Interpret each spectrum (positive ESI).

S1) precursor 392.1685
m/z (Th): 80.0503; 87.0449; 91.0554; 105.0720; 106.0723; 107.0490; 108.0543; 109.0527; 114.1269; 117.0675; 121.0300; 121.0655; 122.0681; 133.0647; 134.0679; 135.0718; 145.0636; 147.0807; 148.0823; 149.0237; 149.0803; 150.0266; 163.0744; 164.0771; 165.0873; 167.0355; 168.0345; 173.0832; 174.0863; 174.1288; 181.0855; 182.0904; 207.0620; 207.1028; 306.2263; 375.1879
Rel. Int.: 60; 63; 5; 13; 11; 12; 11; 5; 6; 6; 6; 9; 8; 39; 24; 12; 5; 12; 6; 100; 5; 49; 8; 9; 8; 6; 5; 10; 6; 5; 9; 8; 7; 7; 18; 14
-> Small ions: 114.1269 C7H16N+, 87.0449 C4H7O2+, 80.0503 C5H6N+. Observed at 794 s.

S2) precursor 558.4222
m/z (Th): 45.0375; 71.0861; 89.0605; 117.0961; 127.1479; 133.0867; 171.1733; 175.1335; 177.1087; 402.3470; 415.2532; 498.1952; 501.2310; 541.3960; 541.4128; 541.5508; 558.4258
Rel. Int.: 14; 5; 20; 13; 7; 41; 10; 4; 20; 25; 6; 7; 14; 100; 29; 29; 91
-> Tentative composition C27H60NO10+. This spectrum alone may not be enough to confirm it. Observed at 798 s.
Possible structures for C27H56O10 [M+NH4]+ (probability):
  PPG (9), CC(O)COC(C)COC(C)COC(C)COC(C)COC(C)COC(C)COC(C)COC(C)CO 0.10
  not listed 0.90
Fragment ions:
  71.0861: C5H11+
  89.0605: C4H9O2+
  127.1479: C9H19+
  133.0867: C6H13O3+
  171.1733: C11H23O+
  175.1335: C9H19O3+
  415.2532: C18H39O10+ (loss of C9H21N)
  541.3960: C27H57O10+ (loss of NH3)
  558.4258: C27H60NO10+ (precursor)

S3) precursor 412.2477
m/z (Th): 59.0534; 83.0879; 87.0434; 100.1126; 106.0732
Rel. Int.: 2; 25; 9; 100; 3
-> Small ions: 100.1126 C6H14N+, 87.0434 C4H7O2+. Ranked ion formulas (unconfirmed): C25H34NO4+, score 0.29. Observed at 798 s.

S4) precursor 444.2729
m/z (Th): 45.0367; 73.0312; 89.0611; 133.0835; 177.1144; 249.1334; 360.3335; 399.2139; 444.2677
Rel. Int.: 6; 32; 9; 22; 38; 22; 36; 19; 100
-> Losses from the precursor: C2H7N to 399.2139. Small ions: 89.0611 C4H9O2+. Commonly read as 89.0611 (polyethylene glycol unit), though other structures fit. Observed at 802 s.

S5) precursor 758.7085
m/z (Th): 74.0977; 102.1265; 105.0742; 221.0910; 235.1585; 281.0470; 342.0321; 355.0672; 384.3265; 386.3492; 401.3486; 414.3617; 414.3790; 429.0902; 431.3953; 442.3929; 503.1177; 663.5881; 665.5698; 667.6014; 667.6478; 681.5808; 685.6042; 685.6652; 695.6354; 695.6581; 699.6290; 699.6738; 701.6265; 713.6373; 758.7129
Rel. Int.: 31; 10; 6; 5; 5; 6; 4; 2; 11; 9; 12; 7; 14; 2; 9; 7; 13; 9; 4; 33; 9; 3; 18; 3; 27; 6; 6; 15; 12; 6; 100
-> Losses from the precursor: C3H9NO2 to 667.6478. Small ions: 102.1265 C6H16N+, 74.0977 C4H12N+. Observed at 803 s.

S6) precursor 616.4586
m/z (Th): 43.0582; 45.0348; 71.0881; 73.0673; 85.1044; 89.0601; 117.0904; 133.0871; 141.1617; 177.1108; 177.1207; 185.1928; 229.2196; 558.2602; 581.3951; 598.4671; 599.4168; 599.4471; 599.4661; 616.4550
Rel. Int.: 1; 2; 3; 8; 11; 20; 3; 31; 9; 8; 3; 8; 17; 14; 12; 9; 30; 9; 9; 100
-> Small ions: 89.0601 C4H9O2+, 45.0348 C2H5O+. Commonly read as 89.0601 (polyethylene glycol unit), though other structures fit. Observed at 815 s.

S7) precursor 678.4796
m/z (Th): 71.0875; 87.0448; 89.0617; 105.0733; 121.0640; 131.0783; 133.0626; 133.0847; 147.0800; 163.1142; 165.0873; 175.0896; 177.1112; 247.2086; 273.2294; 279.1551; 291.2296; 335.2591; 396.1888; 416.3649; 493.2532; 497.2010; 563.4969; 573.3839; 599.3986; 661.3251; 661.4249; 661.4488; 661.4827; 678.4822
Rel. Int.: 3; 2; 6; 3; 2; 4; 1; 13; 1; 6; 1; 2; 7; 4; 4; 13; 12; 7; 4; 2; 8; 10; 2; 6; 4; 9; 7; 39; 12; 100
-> Tentatively CCCCCCCCCc1ccc(OCCOCCOCCOCCOCCOCCOCCOCCOCCOCCO)cc1 (C35H64O11, [M+NH4]+). Observed at 815 s.
Possible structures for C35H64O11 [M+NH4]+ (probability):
  CCCCCCCCCc1ccc(OCCOCCOCCOCCOCCOCCOCCOCCOCCOCCO)cc1 0.68
  not listed 0.32
Fragment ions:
  87.0448: C4H7O2+
  121.0640: C8H9O+
  133.0847: C6H13O3+
  177.1112: C8H17O4+
  291.2296: C19H31O2+
  335.2591: C21H35O3+
  396.1888: C16H30NO10+
  661.4488: C35H65O11+ (loss of NH3)
  678.4822: C35H68NO11+ (precursor)

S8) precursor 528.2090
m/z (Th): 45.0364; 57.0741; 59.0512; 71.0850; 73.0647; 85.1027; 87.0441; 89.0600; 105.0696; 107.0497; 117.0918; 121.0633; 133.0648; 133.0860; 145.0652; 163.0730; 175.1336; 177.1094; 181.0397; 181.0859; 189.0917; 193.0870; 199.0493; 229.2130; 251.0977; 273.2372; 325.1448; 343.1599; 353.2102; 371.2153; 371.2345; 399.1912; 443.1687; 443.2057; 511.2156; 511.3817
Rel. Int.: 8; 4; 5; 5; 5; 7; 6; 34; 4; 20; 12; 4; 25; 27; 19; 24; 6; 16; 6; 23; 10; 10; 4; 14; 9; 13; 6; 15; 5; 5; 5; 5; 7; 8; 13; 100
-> Small ions: 89.0600 C4H9O2+, 87.0441 C4H7O2+, 71.0850 C5H11+. Commonly read as 89.0600 (polyethylene glycol unit), though other structures fit. Observed at 817 s.

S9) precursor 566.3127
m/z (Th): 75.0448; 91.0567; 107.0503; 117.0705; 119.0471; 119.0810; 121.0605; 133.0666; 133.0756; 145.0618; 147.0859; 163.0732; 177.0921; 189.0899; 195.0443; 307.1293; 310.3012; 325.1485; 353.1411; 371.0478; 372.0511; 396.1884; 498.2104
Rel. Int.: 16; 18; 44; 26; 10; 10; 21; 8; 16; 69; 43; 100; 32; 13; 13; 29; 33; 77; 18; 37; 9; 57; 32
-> Small ions: 117.0705 C9H9+, 75.0448 C3H7O2+. Observed at 821 s.

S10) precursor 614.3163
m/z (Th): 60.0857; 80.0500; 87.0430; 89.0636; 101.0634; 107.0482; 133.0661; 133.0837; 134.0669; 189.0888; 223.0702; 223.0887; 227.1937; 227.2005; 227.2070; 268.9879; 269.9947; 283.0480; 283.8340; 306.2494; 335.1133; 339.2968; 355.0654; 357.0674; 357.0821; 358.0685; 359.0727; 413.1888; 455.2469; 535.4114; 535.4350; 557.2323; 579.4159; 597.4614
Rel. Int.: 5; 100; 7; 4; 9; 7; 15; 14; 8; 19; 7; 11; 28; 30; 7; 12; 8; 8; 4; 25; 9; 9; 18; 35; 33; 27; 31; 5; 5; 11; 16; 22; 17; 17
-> Small ions: 87.0430 C4H7O2+, 80.0500 C5H6N+. Observed at 821 s.

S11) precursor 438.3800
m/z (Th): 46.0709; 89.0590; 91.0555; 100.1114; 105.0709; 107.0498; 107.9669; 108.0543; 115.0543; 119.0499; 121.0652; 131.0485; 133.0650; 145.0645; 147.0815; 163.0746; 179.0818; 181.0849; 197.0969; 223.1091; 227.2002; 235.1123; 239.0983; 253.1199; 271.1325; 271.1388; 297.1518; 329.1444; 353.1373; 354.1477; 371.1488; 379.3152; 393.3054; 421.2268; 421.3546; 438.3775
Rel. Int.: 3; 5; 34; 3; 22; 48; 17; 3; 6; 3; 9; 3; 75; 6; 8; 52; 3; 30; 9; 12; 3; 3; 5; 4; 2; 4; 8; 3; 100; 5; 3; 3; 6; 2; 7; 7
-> Small ions: 115.0543 C9H7+, 105.0709 C8H9+, 89.0590 C4H9O2+. Observed at 824 s.

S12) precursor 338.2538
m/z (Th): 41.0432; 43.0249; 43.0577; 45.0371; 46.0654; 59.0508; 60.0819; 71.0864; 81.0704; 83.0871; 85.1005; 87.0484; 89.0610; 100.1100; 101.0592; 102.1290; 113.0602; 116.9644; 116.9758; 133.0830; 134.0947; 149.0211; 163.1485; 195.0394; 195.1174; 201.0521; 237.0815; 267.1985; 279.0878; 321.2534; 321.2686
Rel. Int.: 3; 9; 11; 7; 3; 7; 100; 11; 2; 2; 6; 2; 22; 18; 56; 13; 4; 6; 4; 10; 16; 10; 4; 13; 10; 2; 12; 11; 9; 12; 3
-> Small ions: 102.1290 C6H16N+, 89.0610 C4H9O2+, 85.1005 C6H13+, 71.0864 C5H11+, 60.0819 C3H10N+. Commonly read as 89.0610 (polyethylene glycol unit), though other structures fit. Ranked ion formulas (unconfirmed): C16H36NO6+, score 0.34. Observed at 826 s.

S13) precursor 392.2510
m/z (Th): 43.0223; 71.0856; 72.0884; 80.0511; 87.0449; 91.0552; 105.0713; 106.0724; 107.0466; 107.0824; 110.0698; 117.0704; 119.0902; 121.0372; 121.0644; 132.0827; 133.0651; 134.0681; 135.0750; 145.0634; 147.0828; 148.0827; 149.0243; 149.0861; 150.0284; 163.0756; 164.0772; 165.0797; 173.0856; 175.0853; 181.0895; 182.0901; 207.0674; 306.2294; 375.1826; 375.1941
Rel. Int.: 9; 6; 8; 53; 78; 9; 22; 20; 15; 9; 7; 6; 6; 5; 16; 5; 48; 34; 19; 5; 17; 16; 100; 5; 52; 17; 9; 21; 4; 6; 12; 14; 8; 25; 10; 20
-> Small ions: 117.0704 C9H9+, 91.0552 C7H7+, 87.0449 C4H7O2+, 71.0856 C5H11+. Observed at 828 s.

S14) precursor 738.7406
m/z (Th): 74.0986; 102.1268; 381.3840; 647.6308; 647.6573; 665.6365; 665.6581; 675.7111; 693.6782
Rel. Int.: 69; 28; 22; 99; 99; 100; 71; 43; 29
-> Losses from the precursor: C2H7N to 693.6782. Small ions: 102.1268 C6H16N+. Observed at 829 s.

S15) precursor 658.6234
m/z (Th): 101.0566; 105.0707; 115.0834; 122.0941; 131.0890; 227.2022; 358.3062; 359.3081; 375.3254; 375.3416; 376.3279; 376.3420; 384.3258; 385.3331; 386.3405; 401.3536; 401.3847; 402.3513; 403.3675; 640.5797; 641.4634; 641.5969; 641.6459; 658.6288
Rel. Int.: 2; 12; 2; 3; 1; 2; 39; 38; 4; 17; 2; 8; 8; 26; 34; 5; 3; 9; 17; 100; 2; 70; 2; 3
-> Losses from the precursor: NH3 to 641.5969. Small ions: 105.0707 C8H9+. Observed at 832 s.

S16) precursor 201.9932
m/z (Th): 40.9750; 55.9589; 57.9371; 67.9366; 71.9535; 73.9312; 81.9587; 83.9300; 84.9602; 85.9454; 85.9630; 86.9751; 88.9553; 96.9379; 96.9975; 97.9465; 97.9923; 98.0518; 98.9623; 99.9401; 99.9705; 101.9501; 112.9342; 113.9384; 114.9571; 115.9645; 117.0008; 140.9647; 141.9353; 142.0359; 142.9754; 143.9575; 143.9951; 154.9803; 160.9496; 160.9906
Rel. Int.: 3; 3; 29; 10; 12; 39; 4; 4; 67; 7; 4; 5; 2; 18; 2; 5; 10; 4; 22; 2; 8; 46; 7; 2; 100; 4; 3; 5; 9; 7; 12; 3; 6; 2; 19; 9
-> Reads as inorganic or metal-containing ion. Observed at 847 s.

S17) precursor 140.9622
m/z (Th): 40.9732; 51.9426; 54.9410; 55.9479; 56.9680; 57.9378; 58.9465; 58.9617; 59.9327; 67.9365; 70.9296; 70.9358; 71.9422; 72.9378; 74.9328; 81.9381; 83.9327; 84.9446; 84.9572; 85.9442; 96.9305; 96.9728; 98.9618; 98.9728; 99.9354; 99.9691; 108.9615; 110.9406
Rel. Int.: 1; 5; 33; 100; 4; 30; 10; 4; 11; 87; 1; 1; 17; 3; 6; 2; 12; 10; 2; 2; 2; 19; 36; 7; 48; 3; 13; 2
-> Reads as inorganic or metal-containing ion. Observed at 850 s.

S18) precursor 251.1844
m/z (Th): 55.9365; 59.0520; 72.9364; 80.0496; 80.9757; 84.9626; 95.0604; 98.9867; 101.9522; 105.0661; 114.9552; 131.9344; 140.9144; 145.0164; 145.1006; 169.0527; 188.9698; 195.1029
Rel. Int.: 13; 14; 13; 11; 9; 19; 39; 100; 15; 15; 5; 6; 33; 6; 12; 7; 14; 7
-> Small ions: 95.0604 C5H7N2+. Observed at 916 s.

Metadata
Source given for the study: unidentified soil organisms
Instrument: TripleTOF 5600
Material: soil
Method: positive mode, TripleTOF 5600
Title: Nitrogen deposition soil samples
MassIVE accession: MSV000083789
